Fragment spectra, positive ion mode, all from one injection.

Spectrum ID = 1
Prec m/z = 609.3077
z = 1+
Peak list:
(87.0441, 546) C4H7O2+
(89.0598, 638) C4H9O2+
(103.0385, 103) C4H7O3+
(106.0861, 139)
(131.0703, 58) C6H11O3+
(133.0859, 349)
(255.0515, 290)
(271.1299, 281)
(299.0768, 157) C13H15O8+
(525.2881, 104) C22H46NaO12+
(541.2601, 55)
(563.2349, 328)
(564.2385, 50)
(609.3091, 1000) precursor
ID: Ion formula probably C26H50NaO14+. This ion alone may not settle the call. Confidence 0.64. It comes off at 2.8 min.

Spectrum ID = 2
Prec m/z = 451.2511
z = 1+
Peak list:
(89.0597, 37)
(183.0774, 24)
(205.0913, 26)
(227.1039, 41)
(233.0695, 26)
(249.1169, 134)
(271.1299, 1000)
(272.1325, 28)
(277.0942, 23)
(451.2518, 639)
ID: Composition C19H40NaO10+; not identified further. This ion alone may not settle the call. Much of the strong signal is not assigned to this ion. It comes off at 2.8 min.

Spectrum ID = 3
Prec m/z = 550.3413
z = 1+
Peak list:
(59.0495, 47) C3H7O+
(87.0441, 644) C4H7O2+
(89.0597, 1000) C4H9O2+
(90.0630, 29)
(103.0389, 59) C4H7O3+
(103.0753, 48) C5H11O2+
(113.0596, 26)
(131.0702, 137) C6H11O3+
(133.0859, 598)
(134.0892, 25)
(175.0964, 110) C8H15O4+
(177.1121, 150) C8H17O4+
(219.1228, 31)
(459.2799, 32)
ID: C23H52NO13+; most likely C23H48O13 as [M+NH4]+. No structure assigned. Confidence 0.88. It comes off at 2.9 min.

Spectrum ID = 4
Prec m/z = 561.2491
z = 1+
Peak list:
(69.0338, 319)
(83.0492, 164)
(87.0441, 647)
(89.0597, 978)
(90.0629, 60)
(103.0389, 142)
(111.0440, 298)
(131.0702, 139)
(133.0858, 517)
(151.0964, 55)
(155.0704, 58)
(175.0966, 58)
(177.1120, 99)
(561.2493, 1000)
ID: Small ions: 155.0704 C8H11O3+, 151.0964 C6H15O4+, 131.0702 C6H11O3+, 111.0440 C6H7O2+, 103.0389 C4H7O3+, 89.0597 C4H9O2+, 87.0441 C4H7O2+, 83.0492 C5H7O+, 69.0338 C4H5O+. Formula candidates: C21H41N2O15+ (score 0.45, explains 91%); C33H37O8+ (score 0.17, explains 91%). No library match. It comes off at 2.9 min.

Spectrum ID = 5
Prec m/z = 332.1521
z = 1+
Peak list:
(70.0654, 307) C4H8N+
(91.0542, 262) C7H7+
(93.0699, 280) C7H9+
(105.0698, 400) C8H9+
(107.0854, 285) C8H11+
(119.0854, 246) C9H11+
(122.0270, 275) C3H8NO2S+
(131.0854, 220) C10H11+
(133.1011, 1000)
(147.1168, 389) C11H15+
(175.1115, 548) C12H15O+
(193.1220, 377) C12H17O2+
(267.0566, 238)
(285.0674, 387)
ID: Ion formula probably C15H26NO5S+. Confidence 0.61. It comes off at 2.9 min.

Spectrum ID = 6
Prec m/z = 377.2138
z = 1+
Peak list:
(81.0700, 53) C6H9+
(88.0393, 96)
(91.0542, 51) C7H7+
(93.0699, 81) C7H9+
(105.0699, 62) C8H9+
(117.0698, 59) C9H9+
(119.0856, 58) C9H11+
(131.0855, 59) C10H11+
(133.1011, 115)
(135.1167, 67) C10H15+
(155.0703, 49) C8H11O3+
(159.1168, 147) C12H15+
(219.1382, 48) C14H19O2+
(377.2149, 1000) precursor
ID: C16H34NaO8+; most likely C16H34O8 as [M+Na]+. No structure assigned. This ion alone may not settle the call. Confidence 0.70. It comes off at 2.8 min.

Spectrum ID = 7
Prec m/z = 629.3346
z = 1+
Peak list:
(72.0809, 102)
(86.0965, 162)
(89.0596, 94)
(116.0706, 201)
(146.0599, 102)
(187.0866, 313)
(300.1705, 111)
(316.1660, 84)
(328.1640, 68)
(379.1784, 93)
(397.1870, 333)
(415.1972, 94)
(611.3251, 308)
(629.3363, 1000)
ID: Precursor loses H2O to 611.3251. Small ions: 116.0706 C5H10NO2+, 89.0596 C4H9O2+, 86.0965 C5H12N+, 72.0809 C4H10N+. Formula: undetermined. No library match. It comes off at 2.9 min.

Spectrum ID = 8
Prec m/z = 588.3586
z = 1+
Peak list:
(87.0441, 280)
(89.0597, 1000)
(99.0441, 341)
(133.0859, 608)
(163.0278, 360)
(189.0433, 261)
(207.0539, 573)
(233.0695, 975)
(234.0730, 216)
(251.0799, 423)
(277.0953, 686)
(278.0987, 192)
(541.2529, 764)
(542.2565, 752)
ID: Composition C26H54NO13+; not identified further. This scan alone may not settle the call. It comes off at 2.8 min.

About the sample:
Species: Homo sapiens
Acquired on: Q Exactive
Study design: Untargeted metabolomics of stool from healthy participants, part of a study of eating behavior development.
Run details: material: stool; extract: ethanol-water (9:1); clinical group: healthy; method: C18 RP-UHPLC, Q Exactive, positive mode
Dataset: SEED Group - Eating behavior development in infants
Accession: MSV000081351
